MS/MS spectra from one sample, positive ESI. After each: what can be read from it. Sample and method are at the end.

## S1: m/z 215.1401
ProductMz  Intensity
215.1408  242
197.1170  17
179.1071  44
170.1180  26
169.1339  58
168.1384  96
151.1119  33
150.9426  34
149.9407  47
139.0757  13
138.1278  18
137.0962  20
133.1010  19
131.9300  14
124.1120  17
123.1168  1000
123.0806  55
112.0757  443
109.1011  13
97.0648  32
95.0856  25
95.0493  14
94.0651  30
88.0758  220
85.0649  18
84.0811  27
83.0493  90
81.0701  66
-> Candidate ion formulas, none certain: C10H19N2O3+, score 0.53. If right, neutral C10H18N2O3, [M+H]+. Assuming C10H19N2O3+: main product ions: 169.1339 C9H17N2O+, 123.1168 C9H15+, 112.0757 C6H10NO+, 88.0758 C4H10NO+, 83.0493 C5H7O+, 81.0701 C6H9+. Retention time: 2.0 min.

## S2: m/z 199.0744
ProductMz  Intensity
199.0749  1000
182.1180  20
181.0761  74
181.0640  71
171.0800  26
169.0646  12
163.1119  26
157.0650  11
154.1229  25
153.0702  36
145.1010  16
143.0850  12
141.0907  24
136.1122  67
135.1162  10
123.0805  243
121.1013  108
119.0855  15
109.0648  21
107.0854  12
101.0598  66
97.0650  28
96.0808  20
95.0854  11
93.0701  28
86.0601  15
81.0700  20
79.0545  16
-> Tentative composition C13H11O2+. The call may need more than this one scan. Retention time: 2.0 min.

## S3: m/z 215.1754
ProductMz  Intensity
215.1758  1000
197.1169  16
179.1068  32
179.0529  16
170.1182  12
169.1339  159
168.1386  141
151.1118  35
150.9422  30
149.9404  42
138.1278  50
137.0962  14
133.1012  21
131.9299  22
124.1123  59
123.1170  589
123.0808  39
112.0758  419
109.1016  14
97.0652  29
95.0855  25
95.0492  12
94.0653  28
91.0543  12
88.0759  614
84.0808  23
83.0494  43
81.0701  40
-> Ion C11H23N2O2+, likely [M+H]+ of C11H22N2O2; structure open. (p = 0.88). Retention time: 2.1 min.
Peak assignments: 215.1758: C11H23N2O2+ (precursor); 169.1339: C9H17N2O+ (C2H6O lost); 168.1386: C10H18NO+ (CH5NO lost); 151.1118: C10H15O+ (CH8N2O lost); 138.1278: C9H16N+ (C2H7NO2 lost); 124.1123: C8H14N+ (C3H9NO2 lost); 123.1170: C9H15+ (C2H8N2O2 lost); 112.0758: C6H10NO+; 97.0652: C6H9O+; 95.0855: C7H11+; 94.0653: C6H8N+; 88.0759: C4H10NO+; 83.0494: C5H7O+; 81.0701: C6H9+

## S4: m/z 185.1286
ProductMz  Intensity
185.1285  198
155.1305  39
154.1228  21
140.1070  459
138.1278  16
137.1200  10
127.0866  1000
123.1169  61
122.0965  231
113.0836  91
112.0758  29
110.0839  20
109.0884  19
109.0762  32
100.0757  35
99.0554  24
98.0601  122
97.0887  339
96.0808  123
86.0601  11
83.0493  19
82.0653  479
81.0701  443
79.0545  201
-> Ion C9H17N2O2+, likely [M+H]+ of C9H16N2O2; structure open. (p = 0.75). Retention time: 2.1 min.
Peak assignments: 185.1285: C9H17N2O2+ (precursor); 140.1070: C8H14NO+ (CH3NO lost); 127.0866: C6H11N2O+ (C3H6O lost); 122.0965: C8H12N+ (CH5NO2 lost); 98.0601: C5H8NO+ (C4H9NO lost); 96.0808: C6H10N+ (C3H7NO2 lost); 82.0653: C5H8N+; 81.0701: C6H9+; 79.0545: C6H7+

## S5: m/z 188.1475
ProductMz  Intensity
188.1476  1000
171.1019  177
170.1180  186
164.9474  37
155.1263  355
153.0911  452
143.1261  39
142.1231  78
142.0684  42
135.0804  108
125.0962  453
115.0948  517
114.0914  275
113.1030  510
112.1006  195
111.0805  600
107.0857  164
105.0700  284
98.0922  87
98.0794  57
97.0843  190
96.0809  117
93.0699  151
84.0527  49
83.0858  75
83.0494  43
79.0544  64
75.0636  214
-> Tentative composition C9H19N2O2+. What was isolated is the M+1 isotope of that ion. Retention time: 2.1 min.

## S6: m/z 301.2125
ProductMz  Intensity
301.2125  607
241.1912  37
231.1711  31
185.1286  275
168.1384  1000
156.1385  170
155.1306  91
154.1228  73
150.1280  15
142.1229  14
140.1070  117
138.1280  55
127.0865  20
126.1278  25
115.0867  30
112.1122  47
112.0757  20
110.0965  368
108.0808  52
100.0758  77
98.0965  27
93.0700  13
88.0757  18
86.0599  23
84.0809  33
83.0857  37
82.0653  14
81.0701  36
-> Ion C15H29N2O4+, likely [M+H]+ of C15H28N2O4; structure open. (p = 0.72). Retention time: 2.1 min.
Peak assignments: 301.2125: C15H29N2O4+ (precursor); 185.1286: C9H17N2O2+; 168.1384: C10H18NO+; 156.1385: C9H18NO+; 154.1228: C9H16NO+; 140.1070: C8H14NO+; 138.1280: C9H16N+; 112.1122: C7H14N+; 110.0965: C7H12N+; 108.0808: C7H10N+; 100.0758: C5H10NO+

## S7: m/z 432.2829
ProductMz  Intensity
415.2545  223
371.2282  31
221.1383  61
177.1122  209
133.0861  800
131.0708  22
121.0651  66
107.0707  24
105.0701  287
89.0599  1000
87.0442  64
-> Likely Nonaethylene glycol, OCCOCCOCCOCCOCCOCCOCCOCCOCCO (C18H38O10, [M+NH4]+). Likely class: Organooxygen compounds. (p = 0.87). Retention time: 2.1 min.
Possible structures for C18H38O10 [M+NH4]+ (probability): Nonaethylene glycol, OCCOCCOCCOCCOCCOCCOCCOCCOCCO: 87%; not listed: 13%
Peak assignments: 415.2545: C18H39O10+ (NH3 lost); 221.1383: C10H21O5+ (*CCOCCOCCOCCOCCO); 177.1122: C8H17O4+ (*CCOCCOCCOCCO); 133.0861: C6H13O3+ (*CCOCCOCCO); 121.0651: C8H9O+; 105.0701: C8H9+; 89.0599: C4H9O2+ (*CCOCCO); 87.0442: C4H7O2+

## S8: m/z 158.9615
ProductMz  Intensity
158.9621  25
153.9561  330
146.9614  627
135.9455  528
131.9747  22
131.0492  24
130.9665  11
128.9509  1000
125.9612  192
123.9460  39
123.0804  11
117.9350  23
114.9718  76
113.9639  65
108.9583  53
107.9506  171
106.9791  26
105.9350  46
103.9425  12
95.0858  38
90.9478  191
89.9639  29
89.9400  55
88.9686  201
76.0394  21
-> Reads as inorganic or metal-containing ion. (p = 0.80). Retention time: 2.1 min.

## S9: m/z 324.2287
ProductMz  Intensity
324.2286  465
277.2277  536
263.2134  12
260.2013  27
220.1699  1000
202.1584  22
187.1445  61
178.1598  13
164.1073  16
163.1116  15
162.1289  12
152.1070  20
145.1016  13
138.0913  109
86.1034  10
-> Tentative composition C17H30N3O3+. (p = 0.81). Retention time: 2.1 min.
Peak assignments: 324.2286: C17H30N3O3+ (precursor); 220.1699: C14H22NO+; 187.1445: C9H19N2O2+; 138.0913: C8H12NO+

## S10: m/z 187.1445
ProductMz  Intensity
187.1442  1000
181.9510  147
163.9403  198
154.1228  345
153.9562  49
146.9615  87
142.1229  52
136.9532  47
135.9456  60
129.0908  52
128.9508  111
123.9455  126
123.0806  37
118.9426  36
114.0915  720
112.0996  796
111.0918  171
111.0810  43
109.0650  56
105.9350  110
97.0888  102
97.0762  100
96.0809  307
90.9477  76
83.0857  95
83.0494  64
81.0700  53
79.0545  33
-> Ion C9H19N2O2+, likely [M+H]+ of C9H18N2O2; structure open. (p = 0.89). Retention time: 2.1 min.
Peak assignments: 187.1442: C9H19N2O2+ (precursor); 142.1229: C8H16NO+ (CH3NO lost); 129.0908: C7H13O2+ (C2H6N2 lost); 114.0915: C6H12NO+ (C3H7NO lost); 111.0918: C6H11N2+ (C3H8O2 lost); 111.0810: C7H11O+ (C2H8N2O lost); 109.0650: C7H9O+ (C2H10N2O lost); 97.0762: C5H9N2+ (C4H10O2 lost); 96.0809: C6H10N+ (C3H9NO2 lost); 83.0857: C6H11+; 83.0494: C5H7O+; 81.0700: C6H9+; 79.0545: C6H7+

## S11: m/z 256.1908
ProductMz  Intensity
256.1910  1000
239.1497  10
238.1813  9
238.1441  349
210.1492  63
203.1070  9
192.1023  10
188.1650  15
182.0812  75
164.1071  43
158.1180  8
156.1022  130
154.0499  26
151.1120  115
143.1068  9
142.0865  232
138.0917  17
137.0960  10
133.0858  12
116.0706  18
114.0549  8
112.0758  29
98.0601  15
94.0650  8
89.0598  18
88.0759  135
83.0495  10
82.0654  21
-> Ion formula C14H26NO3+; adduct and structure open. (p = 0.98). Retention time: 2.2 min.
Peak assignments: 256.1910: C14H26NO3+ (precursor); 210.1492: C12H20NO2+ (C2H6O lost); 188.1650: C10H22NO2+ (C4H4O lost); 156.1022: C8H14NO2+; 151.1120: C10H15O+; 142.0865: C7H12NO2+; 138.0917: C8H12NO+; 116.0706: C5H10NO2+; 112.0758: C6H10NO+; 98.0601: C5H8NO+; 88.0759: C4H10NO+; 82.0654: C5H8N+

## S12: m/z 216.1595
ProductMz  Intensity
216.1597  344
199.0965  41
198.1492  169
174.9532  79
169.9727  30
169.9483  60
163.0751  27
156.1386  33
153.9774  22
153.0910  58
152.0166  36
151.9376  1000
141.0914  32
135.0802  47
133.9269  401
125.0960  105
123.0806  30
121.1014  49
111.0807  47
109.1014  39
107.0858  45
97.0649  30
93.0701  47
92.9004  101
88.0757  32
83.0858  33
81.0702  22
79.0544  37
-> Ion C11H22NO3+, likely [M+NH4]+ of C11H18O3; structure open. Some main peaks are unassigned, so the spectrum may be mixed. Retention time: 2.2 min.

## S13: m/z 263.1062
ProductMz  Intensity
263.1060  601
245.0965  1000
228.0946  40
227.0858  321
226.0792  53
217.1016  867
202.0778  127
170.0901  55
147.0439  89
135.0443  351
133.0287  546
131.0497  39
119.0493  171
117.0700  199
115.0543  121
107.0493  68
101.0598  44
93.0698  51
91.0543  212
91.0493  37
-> Ion C18H15O2+, likely [M+H]+ of C18H14O2; structure open. (p = 0.85). Retention time: 2.2 min.
Peak assignments: 263.1060: C18H15O2+ (precursor); 245.0965: C18H13O+ (H2O lost); 227.0858: C18H11+ (2 H2O lost); 217.1016: C17H13+ (CH2O2 lost); 202.0778: C16H10+•; 147.0439: C9H7O2+; 135.0443: C8H7O2+; 133.0287: C8H5O2+; 119.0493: C8H7O+; 117.0700: C9H9+; 115.0543: C9H7+; 107.0493: C7H7O+; 93.0698: C7H9+; 91.0543: C7H7+

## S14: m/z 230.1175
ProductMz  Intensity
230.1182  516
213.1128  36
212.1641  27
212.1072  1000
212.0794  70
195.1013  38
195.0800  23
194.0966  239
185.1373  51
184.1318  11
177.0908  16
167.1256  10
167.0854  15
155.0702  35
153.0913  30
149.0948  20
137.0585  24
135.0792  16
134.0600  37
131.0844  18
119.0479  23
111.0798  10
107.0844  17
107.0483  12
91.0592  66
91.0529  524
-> Tentative composition C14H16NO2+. The call may need more than this one scan. (p = 0.75). Retention time: 2.3 min.
Peak assignments: 230.1182: C14H16NO2+ (precursor); 212.1072: C14H14NO+ (H2O lost); 194.0966: C14H12N+ (2 H2O lost)

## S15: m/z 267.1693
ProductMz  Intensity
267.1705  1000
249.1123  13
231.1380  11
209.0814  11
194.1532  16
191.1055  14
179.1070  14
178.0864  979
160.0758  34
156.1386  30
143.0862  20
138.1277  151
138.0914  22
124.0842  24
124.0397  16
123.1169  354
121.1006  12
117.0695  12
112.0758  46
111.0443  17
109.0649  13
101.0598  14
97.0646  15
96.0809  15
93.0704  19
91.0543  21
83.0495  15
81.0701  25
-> Precursor loses C5H7NO3 to 138.1277. Small ions: 138.1277 C9H16N+, 123.1169 C9H15+. Candidate ion formulas, none certain: C14H23N2O3+, score 0.18. Retention time: 2.3 min.

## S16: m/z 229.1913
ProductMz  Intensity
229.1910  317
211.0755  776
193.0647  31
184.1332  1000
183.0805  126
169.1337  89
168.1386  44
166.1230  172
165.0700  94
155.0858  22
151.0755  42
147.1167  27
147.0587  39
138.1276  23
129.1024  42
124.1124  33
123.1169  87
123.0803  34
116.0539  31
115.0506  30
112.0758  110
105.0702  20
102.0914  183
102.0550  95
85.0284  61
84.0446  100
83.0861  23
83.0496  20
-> Tentative composition C12H25N2O2+. (p = 0.56). Retention time: 2.3 min.
Peak assignments: 229.1910: C12H25N2O2+ (precursor); 184.1332: C10H18NO2+ (C2H7N lost); 169.1337: C9H17N2O+ (C3H8O lost); 168.1386: C10H18NO+ (C2H7NO lost); 166.1230: C10H16NO+ (C2H9NO lost); 129.1024: C6H13N2O+; 123.1169: C9H15+; 112.0758: C6H10NO+; 102.0914: C5H12NO+; 102.0550: C4H8NO2+; 85.0284: C4H5O2+; 84.0446: C4H6NO+

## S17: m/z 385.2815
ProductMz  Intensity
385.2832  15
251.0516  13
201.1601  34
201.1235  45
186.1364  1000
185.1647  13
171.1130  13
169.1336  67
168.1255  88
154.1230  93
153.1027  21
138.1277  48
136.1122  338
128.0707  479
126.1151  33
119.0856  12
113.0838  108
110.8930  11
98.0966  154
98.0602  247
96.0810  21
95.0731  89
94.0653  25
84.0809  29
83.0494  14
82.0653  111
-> Small ions: 154.1230 C9H16NO+, 136.1122 C9H14N+, 98.0966 C6H12N+, 98.0602 C5H8NO+, 82.0653 C5H8N+. Candidate ion formulas, none certain: C19H37N4O4+, score 0.18. Retention time: 2.3 min.

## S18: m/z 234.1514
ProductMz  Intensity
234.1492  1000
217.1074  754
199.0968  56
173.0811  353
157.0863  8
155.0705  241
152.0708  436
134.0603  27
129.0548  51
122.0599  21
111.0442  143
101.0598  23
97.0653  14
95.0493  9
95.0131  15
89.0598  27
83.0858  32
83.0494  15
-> Unknown. Retention time: 2.3 min.

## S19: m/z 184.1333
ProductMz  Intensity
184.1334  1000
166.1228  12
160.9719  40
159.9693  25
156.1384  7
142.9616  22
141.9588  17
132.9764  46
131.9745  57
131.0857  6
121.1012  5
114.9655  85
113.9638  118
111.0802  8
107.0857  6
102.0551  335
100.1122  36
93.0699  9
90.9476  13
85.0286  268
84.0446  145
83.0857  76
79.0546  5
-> Ion C10H18NO2+, likely [M+H]+ of C10H17NO2; structure open. (p = 0.85). Retention time: 2.3 min.
Peak assignments: 184.1334: C10H18NO2+ (precursor); 102.0551: C4H8NO2+ (C6H10 lost); 100.1122: C6H14N+ (C4H4O2 lost); 85.0286: C4H5O2+ (C6H13N lost); 84.0446: C4H6NO+; 83.0857: C6H11+

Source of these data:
Sample origin: Marinobacter
Acquired on: Q Exactive
Preparation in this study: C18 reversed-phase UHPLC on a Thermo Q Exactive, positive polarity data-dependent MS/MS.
Treatment: iron 3 mM
Data set: Bacterial inhibitory zone exp 20190118
